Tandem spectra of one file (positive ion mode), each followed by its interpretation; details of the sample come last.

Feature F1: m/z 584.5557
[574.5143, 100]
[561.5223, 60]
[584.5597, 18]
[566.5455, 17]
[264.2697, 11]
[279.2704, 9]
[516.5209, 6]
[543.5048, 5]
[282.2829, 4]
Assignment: Likely inorganic or metal-containing ion. Elutes at 7.1 min.

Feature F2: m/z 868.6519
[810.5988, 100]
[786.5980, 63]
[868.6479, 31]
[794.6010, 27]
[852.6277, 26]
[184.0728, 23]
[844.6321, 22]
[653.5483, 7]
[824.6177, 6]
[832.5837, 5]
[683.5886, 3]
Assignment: Ion formula probably C48H91N3O8P+. This ion alone may not settle the call. Elutes at 7.1 min.
Peak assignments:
810.5988 = C46H85NO8P+ loss of C2H6N2
824.6177 = C47H87NO8P+ loss of CH4N2
852.6277 = C47H87N3O8P+ loss of CH4
868.6479 = precursor

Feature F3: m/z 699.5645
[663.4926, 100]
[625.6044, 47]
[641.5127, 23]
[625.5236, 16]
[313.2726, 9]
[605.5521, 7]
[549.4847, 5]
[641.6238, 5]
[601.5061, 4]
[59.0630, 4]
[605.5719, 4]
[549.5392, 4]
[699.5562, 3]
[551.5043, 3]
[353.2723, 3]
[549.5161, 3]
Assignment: Ion formula probably C43H75N2O5+. This ion alone may not settle the call. Some main peaks are unassigned, so the spectrum may be mixed. Elutes at 7.5 min.

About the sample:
Sample origin: Rattus norvegicus
Preparation in this study: Lipid extraction from supraspinatus muscle.
Health: rotator cuff tear
Material: supraspinatus muscle
Time: 60 days after surgery
Setting: left shoulder
Data set: Metabolomics Workbench ST000666 - GNPS - Rat Rotator Cuff Lipidomics
